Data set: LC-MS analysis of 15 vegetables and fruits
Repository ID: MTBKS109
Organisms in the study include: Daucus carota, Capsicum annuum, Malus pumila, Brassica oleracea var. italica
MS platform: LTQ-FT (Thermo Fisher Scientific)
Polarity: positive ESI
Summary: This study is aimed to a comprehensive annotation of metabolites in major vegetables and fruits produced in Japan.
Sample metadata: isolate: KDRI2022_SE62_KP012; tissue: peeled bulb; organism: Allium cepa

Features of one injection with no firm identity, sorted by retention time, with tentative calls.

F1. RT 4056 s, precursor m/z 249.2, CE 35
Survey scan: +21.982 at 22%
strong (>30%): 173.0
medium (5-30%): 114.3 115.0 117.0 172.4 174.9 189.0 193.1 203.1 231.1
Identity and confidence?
Tentative composition C13H29O4+. The call may need more than this one scan.

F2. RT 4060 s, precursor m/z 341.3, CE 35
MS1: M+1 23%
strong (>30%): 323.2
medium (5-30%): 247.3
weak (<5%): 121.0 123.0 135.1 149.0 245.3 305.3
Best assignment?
Tentative composition C23H33O2+. The call may need more than this one scan.

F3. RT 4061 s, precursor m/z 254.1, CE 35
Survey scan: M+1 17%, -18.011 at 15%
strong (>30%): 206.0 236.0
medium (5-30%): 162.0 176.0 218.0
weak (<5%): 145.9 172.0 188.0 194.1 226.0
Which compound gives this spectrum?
Tentative composition C12H16NO5+. The call may need more than this one scan.

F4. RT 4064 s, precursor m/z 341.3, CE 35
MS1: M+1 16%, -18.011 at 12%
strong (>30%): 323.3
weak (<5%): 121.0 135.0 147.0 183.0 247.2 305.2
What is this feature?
Tentative composition C23H33O2+. The call may need more than this one scan.

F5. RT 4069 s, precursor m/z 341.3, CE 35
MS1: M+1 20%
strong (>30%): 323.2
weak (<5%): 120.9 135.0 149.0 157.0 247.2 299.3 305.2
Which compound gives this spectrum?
Tentative composition C23H33O2+. The call may need more than this one scan.

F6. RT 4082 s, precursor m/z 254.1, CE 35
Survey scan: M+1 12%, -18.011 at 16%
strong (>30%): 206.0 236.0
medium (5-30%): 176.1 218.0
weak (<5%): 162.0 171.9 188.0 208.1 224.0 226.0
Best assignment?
Tentative composition C12H16NO5+. The call may need more than this one scan.

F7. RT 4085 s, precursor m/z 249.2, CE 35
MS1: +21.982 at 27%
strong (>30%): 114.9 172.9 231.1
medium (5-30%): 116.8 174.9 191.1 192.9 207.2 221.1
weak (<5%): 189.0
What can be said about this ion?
Tentative composition C13H29O4+. The call may need more than this one scan.

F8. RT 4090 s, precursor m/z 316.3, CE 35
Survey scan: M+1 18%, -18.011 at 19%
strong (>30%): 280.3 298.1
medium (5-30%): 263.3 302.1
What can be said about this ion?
Tentative composition C18H38NO3+. The call may need more than this one scan.

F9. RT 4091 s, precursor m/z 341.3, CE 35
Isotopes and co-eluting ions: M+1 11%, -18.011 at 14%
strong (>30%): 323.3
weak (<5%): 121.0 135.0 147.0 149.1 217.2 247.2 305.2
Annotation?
Tentative composition C23H33O2+. The call may need more than this one scan.

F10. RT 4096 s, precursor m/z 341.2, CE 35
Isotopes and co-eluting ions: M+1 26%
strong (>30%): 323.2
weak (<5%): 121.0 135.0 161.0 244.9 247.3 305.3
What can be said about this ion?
Tentative composition C23H33O2+. The call may need more than this one scan.

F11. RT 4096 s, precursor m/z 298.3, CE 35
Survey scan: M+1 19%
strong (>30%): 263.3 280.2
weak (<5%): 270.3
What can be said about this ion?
Tentative composition C18H36NO2+. The call may need more than this one scan.

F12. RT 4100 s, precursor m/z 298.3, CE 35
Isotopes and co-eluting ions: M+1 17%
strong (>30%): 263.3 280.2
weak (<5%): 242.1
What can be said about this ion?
Tentative composition C18H36NO2+. The call may need more than this one scan.

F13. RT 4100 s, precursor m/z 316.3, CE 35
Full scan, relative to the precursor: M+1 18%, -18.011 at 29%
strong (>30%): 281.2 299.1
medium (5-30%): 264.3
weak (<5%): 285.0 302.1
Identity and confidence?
Tentative composition C18H38NO3+. The call may need more than this one scan.

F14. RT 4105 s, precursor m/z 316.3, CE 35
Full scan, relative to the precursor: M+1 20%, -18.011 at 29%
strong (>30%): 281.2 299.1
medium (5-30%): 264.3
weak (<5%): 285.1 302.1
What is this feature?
Tentative composition C18H38NO3+. The call may need more than this one scan.

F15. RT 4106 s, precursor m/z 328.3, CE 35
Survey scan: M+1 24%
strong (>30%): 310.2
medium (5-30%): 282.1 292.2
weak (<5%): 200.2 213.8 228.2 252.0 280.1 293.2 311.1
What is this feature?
Tentative composition C19H38NO3+. The call may need more than this one scan.

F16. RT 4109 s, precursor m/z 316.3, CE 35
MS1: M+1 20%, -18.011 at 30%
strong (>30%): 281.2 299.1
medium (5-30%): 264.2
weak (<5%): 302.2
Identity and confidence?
Tentative composition C18H38NO3+. The call may need more than this one scan.

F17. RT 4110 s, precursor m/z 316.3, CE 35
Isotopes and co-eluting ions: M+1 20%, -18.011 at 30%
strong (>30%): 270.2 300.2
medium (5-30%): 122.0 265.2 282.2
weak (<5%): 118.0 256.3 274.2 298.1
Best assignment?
Tentative composition C18H38NO3+. The call may need more than this one scan. Estimated probability 0.83.

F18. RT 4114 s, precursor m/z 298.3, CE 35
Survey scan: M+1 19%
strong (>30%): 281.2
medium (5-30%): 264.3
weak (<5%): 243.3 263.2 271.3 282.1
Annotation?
Tentative composition C18H36NO2+. The call may need more than this one scan.

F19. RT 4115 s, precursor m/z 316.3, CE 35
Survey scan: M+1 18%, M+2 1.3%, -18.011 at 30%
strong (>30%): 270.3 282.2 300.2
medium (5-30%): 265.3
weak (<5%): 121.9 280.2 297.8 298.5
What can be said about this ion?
Tentative composition C18H38NO3+. The call may need more than this one scan.

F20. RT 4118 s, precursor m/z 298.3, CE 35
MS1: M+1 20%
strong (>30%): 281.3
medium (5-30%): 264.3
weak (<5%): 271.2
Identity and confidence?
Tentative composition C18H36NO2+. The call may need more than this one scan.

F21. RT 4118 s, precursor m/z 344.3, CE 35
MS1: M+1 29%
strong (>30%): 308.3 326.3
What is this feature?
Tentative composition C20H42NO3+. The call may need more than this one scan.

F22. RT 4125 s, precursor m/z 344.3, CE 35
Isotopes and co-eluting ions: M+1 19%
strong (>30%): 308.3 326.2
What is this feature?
Tentative composition C20H42NO3+. The call may need more than this one scan.

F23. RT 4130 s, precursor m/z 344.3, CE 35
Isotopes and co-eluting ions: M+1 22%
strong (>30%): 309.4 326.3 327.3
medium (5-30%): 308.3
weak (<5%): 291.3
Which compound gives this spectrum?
Tentative composition C20H42NO3+. The call may need more than this one scan.

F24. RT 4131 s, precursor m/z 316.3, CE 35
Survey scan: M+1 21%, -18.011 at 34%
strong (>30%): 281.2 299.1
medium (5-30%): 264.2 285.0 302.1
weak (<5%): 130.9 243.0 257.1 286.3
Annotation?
Tentative composition C18H38NO3+. The call may need more than this one scan.

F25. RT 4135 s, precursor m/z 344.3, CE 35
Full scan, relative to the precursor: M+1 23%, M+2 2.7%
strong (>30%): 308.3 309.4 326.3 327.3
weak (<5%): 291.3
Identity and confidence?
Tentative composition C20H42NO3+. The call may need more than this one scan.

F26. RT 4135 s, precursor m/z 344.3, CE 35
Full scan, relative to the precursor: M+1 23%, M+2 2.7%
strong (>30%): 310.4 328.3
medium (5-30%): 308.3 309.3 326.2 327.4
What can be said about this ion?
Tentative composition C20H42NO3+. The call may need more than this one scan.

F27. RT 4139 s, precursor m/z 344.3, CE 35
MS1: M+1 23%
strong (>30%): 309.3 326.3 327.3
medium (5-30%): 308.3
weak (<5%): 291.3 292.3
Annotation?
Tentative composition C20H42NO3+. The call may need more than this one scan. Estimated probability 0.83.
Structure candidates for C20H41NO3 [M+H]+, most likely first: CCCCCCCCCCCCCCN(CCO)CCOC(C)=O (in silico) (14%); something else (86%)

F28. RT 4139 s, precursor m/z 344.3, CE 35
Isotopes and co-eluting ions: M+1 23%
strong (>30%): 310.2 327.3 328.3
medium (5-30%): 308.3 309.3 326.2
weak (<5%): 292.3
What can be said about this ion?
Tentative composition C20H42NO3+. The call may need more than this one scan.

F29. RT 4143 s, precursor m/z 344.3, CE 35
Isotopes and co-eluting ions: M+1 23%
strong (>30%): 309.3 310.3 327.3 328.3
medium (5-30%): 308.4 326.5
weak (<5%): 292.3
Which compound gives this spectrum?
Tentative composition C20H42NO3+. The call may need more than this one scan.

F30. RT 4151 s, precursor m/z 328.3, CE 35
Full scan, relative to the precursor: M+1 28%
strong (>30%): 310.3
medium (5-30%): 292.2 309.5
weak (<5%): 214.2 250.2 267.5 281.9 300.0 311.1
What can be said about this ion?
Tentative composition C19H38NO3+. The call may need more than this one scan. Estimated probability 0.66.
